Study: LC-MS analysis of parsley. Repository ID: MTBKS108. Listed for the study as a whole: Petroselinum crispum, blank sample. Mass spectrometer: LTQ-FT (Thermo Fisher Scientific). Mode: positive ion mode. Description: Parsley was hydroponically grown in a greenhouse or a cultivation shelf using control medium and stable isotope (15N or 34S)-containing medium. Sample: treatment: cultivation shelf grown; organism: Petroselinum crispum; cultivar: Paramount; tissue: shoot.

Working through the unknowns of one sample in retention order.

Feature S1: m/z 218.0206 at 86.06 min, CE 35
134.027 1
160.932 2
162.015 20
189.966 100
Reads as inorganic or metal-containing ion. The spectrum may be mixed.

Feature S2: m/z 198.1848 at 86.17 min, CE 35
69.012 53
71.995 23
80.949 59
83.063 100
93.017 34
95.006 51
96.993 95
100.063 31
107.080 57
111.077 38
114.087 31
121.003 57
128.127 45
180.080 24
Best ion formula, uncertain: C12H24NO+. Much of the strong signal is not assigned to this ion.

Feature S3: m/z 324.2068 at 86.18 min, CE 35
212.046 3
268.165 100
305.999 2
Best ion formula, uncertain: C20H26N3O+. This scan alone may not settle the call. Much of the strong signal is not assigned to this ion.

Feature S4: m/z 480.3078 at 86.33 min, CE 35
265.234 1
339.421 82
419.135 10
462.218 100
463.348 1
The ion is C23H47NO7P+. This scan alone may not settle the call. Much of the strong signal is not assigned to this ion.

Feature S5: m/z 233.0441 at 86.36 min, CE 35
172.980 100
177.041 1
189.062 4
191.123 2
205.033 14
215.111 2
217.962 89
Reads as inorganic or metal-containing ion. This scan alone may not settle the call.

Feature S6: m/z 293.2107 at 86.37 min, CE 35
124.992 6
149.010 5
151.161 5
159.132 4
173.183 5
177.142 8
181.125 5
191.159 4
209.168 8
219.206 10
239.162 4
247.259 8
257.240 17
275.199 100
Best ion formula, uncertain: C18H29O3+. This scan alone may not settle the call.

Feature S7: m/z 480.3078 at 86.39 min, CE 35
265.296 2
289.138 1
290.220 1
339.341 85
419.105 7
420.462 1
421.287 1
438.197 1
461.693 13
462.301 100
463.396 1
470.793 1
The ion is C23H47NO7P+. This scan alone may not settle the call.

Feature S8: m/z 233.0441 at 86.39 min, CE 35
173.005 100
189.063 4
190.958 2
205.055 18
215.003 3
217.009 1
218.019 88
Reads as inorganic or metal-containing ion. This scan alone may not settle the call.

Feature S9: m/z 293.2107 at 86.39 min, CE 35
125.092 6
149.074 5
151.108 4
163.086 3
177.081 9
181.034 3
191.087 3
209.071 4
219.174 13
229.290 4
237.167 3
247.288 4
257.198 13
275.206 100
C18H29O3+; most likely C18H28O3 as [M+H]+. No structure assigned. Much of the strong signal is not assigned to this ion.

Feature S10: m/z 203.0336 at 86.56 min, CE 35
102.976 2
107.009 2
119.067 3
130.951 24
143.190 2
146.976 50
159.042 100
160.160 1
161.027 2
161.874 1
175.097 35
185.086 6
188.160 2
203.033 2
Best ion formula, uncertain: C11H7O4+. This scan alone may not settle the call. Much of the strong signal is not assigned to this ion.

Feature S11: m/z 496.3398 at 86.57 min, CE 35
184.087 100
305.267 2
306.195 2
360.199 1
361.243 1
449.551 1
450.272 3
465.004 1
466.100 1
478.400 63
Best ion formula, uncertain: C24H51NO7P+. This scan alone may not settle the call.

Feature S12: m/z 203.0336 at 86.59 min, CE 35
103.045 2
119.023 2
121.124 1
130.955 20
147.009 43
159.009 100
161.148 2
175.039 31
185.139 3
Best ion formula, uncertain: C11H7O4+. This scan alone may not settle the call.

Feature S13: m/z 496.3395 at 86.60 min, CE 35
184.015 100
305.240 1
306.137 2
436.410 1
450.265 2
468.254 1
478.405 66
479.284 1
Best ion formula, uncertain: C24H51NO7P+. This scan alone may not settle the call.

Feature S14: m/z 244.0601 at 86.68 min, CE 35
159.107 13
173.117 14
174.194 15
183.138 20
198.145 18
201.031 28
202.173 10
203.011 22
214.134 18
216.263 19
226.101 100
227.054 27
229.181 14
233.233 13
Best ion formula, uncertain: C13H10NO4+. Another ion of the same compound would help confirm this. Much of the strong signal is not assigned to this ion.

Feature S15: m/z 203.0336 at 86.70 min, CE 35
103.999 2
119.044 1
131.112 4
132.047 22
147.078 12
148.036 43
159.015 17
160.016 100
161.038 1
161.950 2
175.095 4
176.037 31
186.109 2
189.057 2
The ion is C11H7O4+. This scan alone may not settle the call. Much of the strong signal is not assigned to this ion.

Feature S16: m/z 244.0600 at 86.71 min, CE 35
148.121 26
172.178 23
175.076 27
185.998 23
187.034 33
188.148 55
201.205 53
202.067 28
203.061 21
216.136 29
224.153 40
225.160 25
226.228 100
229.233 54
Best ion formula, uncertain: C13H10NO4+. Another ion of the same compound would help confirm this. Much of the strong signal is not assigned to this ion.

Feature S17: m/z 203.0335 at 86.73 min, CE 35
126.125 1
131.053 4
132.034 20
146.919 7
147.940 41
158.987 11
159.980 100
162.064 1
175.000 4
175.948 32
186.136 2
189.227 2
Reads as inorganic or metal-containing ion.

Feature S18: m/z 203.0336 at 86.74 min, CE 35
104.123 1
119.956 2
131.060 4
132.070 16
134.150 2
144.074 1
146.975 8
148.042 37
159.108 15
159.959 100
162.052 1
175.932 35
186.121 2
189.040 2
The ion is C11H7O4+. This scan alone may not settle the call. Much of the strong signal is not assigned to this ion.

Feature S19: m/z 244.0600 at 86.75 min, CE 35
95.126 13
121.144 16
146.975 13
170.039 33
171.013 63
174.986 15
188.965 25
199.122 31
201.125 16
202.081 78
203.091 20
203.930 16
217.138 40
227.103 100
Best ion formula, uncertain: C13H10NO4+. Another ion of the same compound would help confirm this. Much of the strong signal is not assigned to this ion.

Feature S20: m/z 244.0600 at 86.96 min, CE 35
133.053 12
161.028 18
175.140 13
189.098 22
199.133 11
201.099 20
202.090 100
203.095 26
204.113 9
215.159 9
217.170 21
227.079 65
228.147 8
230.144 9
Best ion formula, uncertain: C13H10NO4+. Another ion of the same compound would help confirm this. Much of the strong signal is not assigned to this ion.

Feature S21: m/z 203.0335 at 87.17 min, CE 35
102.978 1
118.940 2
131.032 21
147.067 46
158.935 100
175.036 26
Best ion formula, uncertain: C11H7O4+. This scan alone may not settle the call. Much of the strong signal is not assigned to this ion.

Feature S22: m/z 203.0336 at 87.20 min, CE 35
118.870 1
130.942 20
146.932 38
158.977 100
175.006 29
Reads as inorganic or metal-containing ion.

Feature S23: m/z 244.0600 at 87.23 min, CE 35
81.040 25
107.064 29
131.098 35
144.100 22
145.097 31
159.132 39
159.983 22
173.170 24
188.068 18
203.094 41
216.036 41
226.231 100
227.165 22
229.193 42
Best ion formula, uncertain: C13H10NO4+. Another ion of the same compound would help confirm this. Much of the strong signal is not assigned to this ion.

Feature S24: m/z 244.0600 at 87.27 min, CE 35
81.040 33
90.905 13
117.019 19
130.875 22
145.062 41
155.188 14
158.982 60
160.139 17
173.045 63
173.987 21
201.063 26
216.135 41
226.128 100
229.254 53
Best ion formula, uncertain: C13H10NO4+. Another ion of the same compound would help confirm this. Much of the strong signal is not assigned to this ion.

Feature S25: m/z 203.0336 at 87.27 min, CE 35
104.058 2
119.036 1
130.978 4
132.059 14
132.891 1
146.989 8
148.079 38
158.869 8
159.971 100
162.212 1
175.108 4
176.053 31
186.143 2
Best ion formula, uncertain: C11H7O4+. This scan alone may not settle the call. Much of the strong signal is not assigned to this ion.

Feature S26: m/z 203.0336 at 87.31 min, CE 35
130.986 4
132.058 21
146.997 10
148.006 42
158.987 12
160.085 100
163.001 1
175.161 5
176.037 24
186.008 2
Best ion formula, uncertain: C11H7O4+. This scan alone may not settle the call. Much of the strong signal is not assigned to this ion.

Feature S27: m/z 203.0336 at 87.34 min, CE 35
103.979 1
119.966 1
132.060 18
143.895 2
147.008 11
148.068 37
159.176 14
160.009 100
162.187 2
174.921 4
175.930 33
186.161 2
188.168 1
Best ion formula, uncertain: C11H7O4+. This scan alone may not settle the call. Much of the strong signal is not assigned to this ion.

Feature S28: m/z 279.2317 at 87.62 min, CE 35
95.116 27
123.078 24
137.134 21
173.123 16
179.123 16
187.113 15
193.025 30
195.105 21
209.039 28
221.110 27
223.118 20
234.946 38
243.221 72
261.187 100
Best ion formula, uncertain: C18H31O2+. Much of the strong signal is not assigned to this ion.

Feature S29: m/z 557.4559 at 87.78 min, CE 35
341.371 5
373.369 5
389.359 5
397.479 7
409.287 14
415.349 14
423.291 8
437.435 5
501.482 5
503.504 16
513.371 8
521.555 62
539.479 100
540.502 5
Best ion formula, uncertain: C36H61O4+. This scan alone may not settle the call. Much of the strong signal is not assigned to this ion.
